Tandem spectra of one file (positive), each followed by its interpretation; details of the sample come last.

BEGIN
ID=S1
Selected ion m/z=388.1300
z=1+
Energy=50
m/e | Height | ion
60.971 | 1747 | 
70.065 | 5371 | C4H8N+
84.081 | 5034 | C5H10N+
91.054 | 9999 | C7H7+
103.111 | 1950 | C6H15O+
122.078 | 1968 | 
129.101 | 1855 | C6H13N2O+
158.095 | 3330 | 
186.092 | 8612 | C12H12NO+
END
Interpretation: [M+K]+ of C14H27N3O5S; a weak lead is Thr-Val-Met, CSCCC(NC(=O)C(NC(=O)C(N)C(C)O)C(C)C)C(=O)O or something close to it. Class: Carboxylic acids and derivatives. This ion alone may not settle the call. Observed at 6.0 min.

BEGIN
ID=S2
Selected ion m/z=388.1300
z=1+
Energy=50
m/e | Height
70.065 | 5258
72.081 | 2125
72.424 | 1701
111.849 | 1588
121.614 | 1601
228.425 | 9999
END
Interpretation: The ion is C14H27KN3O5S+. This ion alone may not settle the call. Some main peaks are unassigned, so the spectrum may be mixed. Observed at 6.1 min.

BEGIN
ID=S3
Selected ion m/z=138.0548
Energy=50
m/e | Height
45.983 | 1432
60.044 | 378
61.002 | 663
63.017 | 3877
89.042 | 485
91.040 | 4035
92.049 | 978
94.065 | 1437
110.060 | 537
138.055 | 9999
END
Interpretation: The ion is C7H8NO2+. Observed at 6.1 min.

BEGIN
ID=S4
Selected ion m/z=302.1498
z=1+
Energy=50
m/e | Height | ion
70.065 | 9999 | C4H8N+
84.081 | 1067 | C5H10N+
86.096 | 213 | 
126.091 | 262 | 
129.102 | 332 | 
146.060 | 358 | 
188.071 | 746 | C11H10NO2+ loss of C5H10N2O
205.097 | 289 | 
END
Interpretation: Likely prolyltryptophan, O=C(O)C(Cc1c[nH]c2ccccc12)NC(=O)C1CCCN1 or a close isomer (C16H19N3O3, [M+H]+). Class: Carboxylic acids and derivatives. Observed at 5.9 min.
Structure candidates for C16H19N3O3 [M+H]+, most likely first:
  prolyltryptophan, O=C(O)C(Cc1c[nH]c2ccccc12)NC(=O)C1CCCN1, p=0.77
  other, p=0.23

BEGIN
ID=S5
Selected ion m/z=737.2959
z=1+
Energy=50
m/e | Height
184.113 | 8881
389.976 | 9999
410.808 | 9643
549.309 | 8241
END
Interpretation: Ion formula probably C28H54KN6O10S2+. This ion alone may not settle the call. Observed at 6.1 min.

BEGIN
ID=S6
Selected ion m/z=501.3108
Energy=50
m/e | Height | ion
70.065 | 9999 | C4H8N+
72.081 | 8412 | C4H10N+
86.096 | 6645 | C5H12N+
340.693 | 2922 | 
386.974 | 2492 | 
393.688 | 3213 | 
498.699 | 3178 | 
END
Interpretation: Ion formula probably C32H41N2O3+. Observed at 6.0 min.
Structure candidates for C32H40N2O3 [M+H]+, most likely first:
  Cc1cc(C)cc(-c2ccc(OCCN(C)C)c(C(=O)C=Cc3ccccc3OCCCN(C)C)c2)c1, p=0.14
  Cc1cc(C)cc(-c2ccc(OCCN(C)C)c(C=CC(=O)c3ccccc3OCCCN(C)C)c2)c1, p=0.06
  other, p=0.80

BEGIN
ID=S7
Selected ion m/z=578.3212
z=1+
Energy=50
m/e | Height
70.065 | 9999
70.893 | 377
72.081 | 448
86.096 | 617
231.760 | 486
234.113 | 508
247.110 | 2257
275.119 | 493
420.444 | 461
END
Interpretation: Fragments with one fitting formula: 86.096 C5H12N+, 70.065 C4H8N+. Observed at 6.0 min.

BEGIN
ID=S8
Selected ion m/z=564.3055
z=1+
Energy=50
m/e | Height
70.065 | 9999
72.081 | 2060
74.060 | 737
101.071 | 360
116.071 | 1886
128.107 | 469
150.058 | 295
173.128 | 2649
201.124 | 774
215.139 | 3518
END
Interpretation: Fragments with one fitting formula: 173.128 C8H17N2O2+, 116.071 C5H10NO2+, 74.060 C3H8NO+, 72.081 C4H10N+, 70.065 C4H8N+. Ranked ion formulas (unconfirmed): C32H42N3O6+, score 0.12. Observed at 6.0 min.

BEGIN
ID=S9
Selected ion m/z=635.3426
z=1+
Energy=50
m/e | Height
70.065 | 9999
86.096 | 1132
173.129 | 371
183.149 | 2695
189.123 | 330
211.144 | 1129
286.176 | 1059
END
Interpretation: Fragments with one fitting formula: 86.096 C5H12N+, 70.065 C4H8N+. Observed at 5.9 min.

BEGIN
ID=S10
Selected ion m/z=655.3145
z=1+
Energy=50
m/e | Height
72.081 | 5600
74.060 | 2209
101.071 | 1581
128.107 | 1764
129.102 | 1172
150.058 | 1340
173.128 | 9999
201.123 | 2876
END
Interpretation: Fragments with one fitting formula: 173.128 C8H17N2O2+, 129.102 C6H13N2O+, 128.107 C7H14NO+, 101.071 C4H9N2O+, 74.060 C3H8NO+, 72.081 C4H10N+. Ranked ion formulas (unconfirmed): C25H47N6O14+, score 0.41. Observed at 6.0 min.

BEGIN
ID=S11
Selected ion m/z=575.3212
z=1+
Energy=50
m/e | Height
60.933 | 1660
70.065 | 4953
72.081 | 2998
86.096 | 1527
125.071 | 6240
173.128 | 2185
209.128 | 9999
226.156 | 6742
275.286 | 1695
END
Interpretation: Fragments with one fitting formula: 173.128 C8H17N2O2+, 125.071 C6H9N2O+, 86.096 C5H12N+, 72.081 C4H10N+, 70.065 C4H8N+. Observed at 6.1 min.

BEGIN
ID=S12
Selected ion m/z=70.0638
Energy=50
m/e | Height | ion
41.038 | 51 | C3H5+ loss of CH3N
43.054 | 126 | C3H7+ loss of HCN
68.049 | 88 | 
70.065 | 9999 | C4H8N+ (precursor)
END
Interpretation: Ion formula probably C4H8N+. Observed at 6.0 min.

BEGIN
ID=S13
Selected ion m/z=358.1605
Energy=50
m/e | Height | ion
70.065 | 9999 | C4H8N+
84.044 | 4043 | C4H6NO+
85.040 | 3845 | C3H5N2O+
86.096 | 3410 | C5H12N+
102.055 | 2446 | C4H8NO2+
113.107 | 2971 | C6H13N2+
139.050 | 2015 | C6H7N2O2+
141.102 | 9286 | C7H13N2O+
148.061 | 1428 | C5H10NO4+
211.108 | 4951 | C10H15N2O3+ loss of C5H9NO4
END
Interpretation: Ion formula probably C15H24N3O7+. Class: Carboxylic acids and derivatives. Observed at 6.0 min.

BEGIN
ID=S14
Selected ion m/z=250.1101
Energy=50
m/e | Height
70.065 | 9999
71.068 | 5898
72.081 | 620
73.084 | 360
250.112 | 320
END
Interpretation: Fragments with one fitting formula: 72.081 C4H10N+, 70.065 C4H8N+. Observed at 6.0 min.

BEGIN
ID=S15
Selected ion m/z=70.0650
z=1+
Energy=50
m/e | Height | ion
41.038 | 66 | C3H5+ loss of CH3N
43.054 | 82 | C3H7+ loss of HCN
68.049 | 81 | 
70.065 | 9999 | C4H8N+ (precursor)
END
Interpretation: The ion is C4H8N+. Possibly formed in the source. Observed at 5.9 min.

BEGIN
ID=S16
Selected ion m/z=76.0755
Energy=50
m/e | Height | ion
41.038 | 1279 | C3H5+ loss of H2O + NH3
42.034 | 207 | 
43.042 | 355 | 
58.065 | 9999 | C3H8N+ loss of H2O
76.076 | 1352 | C3H10NO+ (precursor)
END
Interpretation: [M+H]+ of C3H9NO, probably 1-Amino-2-propanol, CC(O)CN. Class: Organonitrogen compounds. Observed at 6.0 min.
Structure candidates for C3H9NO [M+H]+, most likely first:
  1-Amino-2-propanol, CC(O)CN, p=0.71
  Alaninol, CC(N)CO, p=0.03
  other, p=0.26

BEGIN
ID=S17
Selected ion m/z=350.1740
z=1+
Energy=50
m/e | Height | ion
56.049 | 1722 | C3H6N+
58.065 | 625 | C3H8N+
72.081 | 6699 | C4H10N+
74.060 | 3388 | C3H8NO+
84.044 | 662 | C4H6NO+
101.071 | 2369 | C4H9N2O+
110.096 | 688 | C7H12N+
128.107 | 1915 | C7H14NO+
129.102 | 619 | C6H13N2O+
173.128 | 9999 | C8H17N2O2+ loss of C6H11NO3S
END
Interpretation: [M+H]+ of C14H27N3O5S; a weak lead is Thr-Val-Met, CSCCC(NC(=O)C(NC(=O)C(N)C(C)O)C(C)C)C(=O)O or something close to it. Class: Carboxylic acids and derivatives. Observed at 6.0 min.
Structure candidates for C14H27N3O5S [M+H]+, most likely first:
  Thr-Val-Met, CSCCC(NC(=O)C(NC(=O)C(N)C(C)O)C(C)C)C(=O)O, p=0.68
  Val-Thr-Met, CSCCC(NC(=O)C(NC(=O)C(N)C(C)C)C(C)O)C(=O)O, p=0.05
  other, p=0.27

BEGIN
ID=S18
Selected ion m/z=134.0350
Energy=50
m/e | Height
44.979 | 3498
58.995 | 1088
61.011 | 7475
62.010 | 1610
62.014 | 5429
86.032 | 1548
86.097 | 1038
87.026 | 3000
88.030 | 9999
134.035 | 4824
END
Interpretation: Neutral losses: CH2O2 to 88.030, CH4S to 86.032. Observed at 6.0 min.

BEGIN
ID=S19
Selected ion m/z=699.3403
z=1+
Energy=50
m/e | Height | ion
74.060 | 1481 | C3H8NO+
84.045 | 534 | C4H6NO+
101.071 | 1865 | C4H9N2O+
104.053 | 553 | C4H10NS+
110.097 | 660 | C7H12N+
128.107 | 1163 | C7H14NO+
150.058 | 729 | C5H12NO2S+
173.128 | 9999 | C8H17N2O2+
201.124 | 2445 | C9H17N2O3+
350.113 | 657 | 
END
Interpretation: Ion formula probably C28H55N6O10S2+. Observed at 6.1 min.
Structure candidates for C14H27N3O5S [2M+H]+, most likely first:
  Thr-Val-Met, CSCCC(NC(=O)C(NC(=O)C(N)C(C)O)C(C)C)C(=O)O, p=0.30
  other, p=0.70

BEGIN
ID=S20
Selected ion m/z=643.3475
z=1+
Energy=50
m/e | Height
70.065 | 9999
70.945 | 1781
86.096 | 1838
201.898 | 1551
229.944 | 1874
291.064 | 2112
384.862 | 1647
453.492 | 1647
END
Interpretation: Fragments with one fitting formula: 86.096 C5H12N+, 70.065 C4H8N+. Observed at 6.1 min.

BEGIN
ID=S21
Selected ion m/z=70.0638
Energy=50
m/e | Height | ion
41.039 | 60 | C3H5+ loss of CH3N
43.054 | 92 | C3H7+ loss of HCN
68.049 | 89 | 
70.065 | 9999 | C4H8N+ (precursor)
END
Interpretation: Ion formula probably C4H8N+. Observed at 5.9 min.

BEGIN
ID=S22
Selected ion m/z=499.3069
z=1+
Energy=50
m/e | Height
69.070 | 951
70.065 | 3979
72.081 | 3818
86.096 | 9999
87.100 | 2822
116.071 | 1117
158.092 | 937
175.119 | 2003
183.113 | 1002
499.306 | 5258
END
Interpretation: Ion formula probably C22H40N7O6+. What was isolated is the M+1 isotope of that ion. Observed at 6.1 min.

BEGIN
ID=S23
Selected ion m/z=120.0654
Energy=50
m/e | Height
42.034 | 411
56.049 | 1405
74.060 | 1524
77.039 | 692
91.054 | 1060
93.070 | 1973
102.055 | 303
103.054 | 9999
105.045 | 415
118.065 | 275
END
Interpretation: The ion is C4H10NO3+. The spectrum may be mixed. Observed at 6.0 min.

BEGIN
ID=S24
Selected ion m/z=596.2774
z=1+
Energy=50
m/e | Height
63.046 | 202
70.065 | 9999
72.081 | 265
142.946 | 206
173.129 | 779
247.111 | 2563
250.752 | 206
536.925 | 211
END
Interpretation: Fragments with one fitting formula: 173.129 C8H17N2O2+, 70.065 C4H8N+. Ranked ion formulas (unconfirmed): C23H42N5O13+, score 0.12. Observed at 6.0 min.

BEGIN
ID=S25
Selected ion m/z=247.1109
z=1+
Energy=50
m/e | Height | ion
70.065 | 9999 | C4H8N+ loss of C6H11NO3S
247.111 | 212 | C10H19N2O3S+ (precursor)
END
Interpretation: [M+H]+ of C10H18N2O3S; a weak lead is Methionylproline, CSCCC(N)C(=O)N1CCCC1C(=O)O or something close to it. Class: Carboxylic acids and derivatives. A better scan would help confirm this. Observed at 6.0 min.
Structure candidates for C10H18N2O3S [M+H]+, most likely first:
  Methionylproline, CSCCC(N)C(=O)N1CCCC1C(=O)O, p=0.68
  Prolyl-Methionine, CSCCC(NC(=O)C1CCCN1)C(=O)O, p=0.04
  other, p=0.28

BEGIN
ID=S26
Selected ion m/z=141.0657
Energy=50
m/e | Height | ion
81.045 | 8715 | C4H5N2+ loss of C2H4O2
95.060 | 3903 | C5H7N2+ loss of CH2O2
123.055 | 9999 | C6H7N2O+ loss of H2O
141.066 | 1489 | C6H9N2O2+ (precursor)
END
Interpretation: [M+H]+ of C6H8N2O2; best candidate, uncertain: imidazole propionate, O=C(O)CCc1c[nH]cn1. Class: Azoles. Observed at 5.9 min.
Structure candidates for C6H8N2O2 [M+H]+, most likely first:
  imidazole propionate, O=C(O)CCc1c[nH]cn1, p=0.53
  2-(1,2-dihydropyrazin-2-yl)acetic acid, O=C(O)CC1C=NC=CN1, p=0.05
  other, p=0.42

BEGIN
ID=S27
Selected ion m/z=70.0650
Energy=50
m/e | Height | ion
43.054 | 138 | C3H7+ loss of HCN
68.049 | 91 | 
70.065 | 9999 | C4H8N+ (precursor)
END
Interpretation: The ion is C4H8N+. Possibly formed in the source. Observed at 6.0 min.

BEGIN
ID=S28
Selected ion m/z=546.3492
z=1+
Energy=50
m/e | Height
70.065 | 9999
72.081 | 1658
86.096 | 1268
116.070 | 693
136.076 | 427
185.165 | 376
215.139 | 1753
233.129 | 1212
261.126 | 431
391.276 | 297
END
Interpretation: Fragments with one fitting formula: 116.070 C5H10NO2+, 86.096 C5H12N+, 72.081 C4H10N+, 70.065 C4H8N+. Observed at 6.0 min.

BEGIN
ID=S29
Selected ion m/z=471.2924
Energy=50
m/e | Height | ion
69.070 | 393 | 
70.065 | 9999 | C4H8N+
86.096 | 3488 | C5H12N+
98.060 | 378 | 
112.112 | 622 | C7H14N+
183.149 | 2761 | C10H19N2O+
211.144 | 1371 | C11H19N2O2+
261.144 | 518 | C11H21N2O5+
314.219 | 884 | C14H28N5O3+ loss of C7H11NO3
358.197 | 836 | C16H28N3O6+ loss of C5H11N3
END
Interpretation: Ion formula probably C21H39N6O6+. The spectrum may be mixed. Observed at 6.0 min.

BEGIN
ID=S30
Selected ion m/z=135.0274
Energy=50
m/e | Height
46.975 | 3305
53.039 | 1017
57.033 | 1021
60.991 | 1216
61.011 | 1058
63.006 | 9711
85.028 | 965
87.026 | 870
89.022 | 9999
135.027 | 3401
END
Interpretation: Neutral losses: CH2O2 to 89.022. Fragments with one fitting formula: 85.028 C4H5O2+, 57.033 C3H5O+. Observed at 6.0 min.

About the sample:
Mass spectrometer: Thermo Orbitrap Exploris 240
Run type: pooled QC
This injection: material: Bacterial cells
Title: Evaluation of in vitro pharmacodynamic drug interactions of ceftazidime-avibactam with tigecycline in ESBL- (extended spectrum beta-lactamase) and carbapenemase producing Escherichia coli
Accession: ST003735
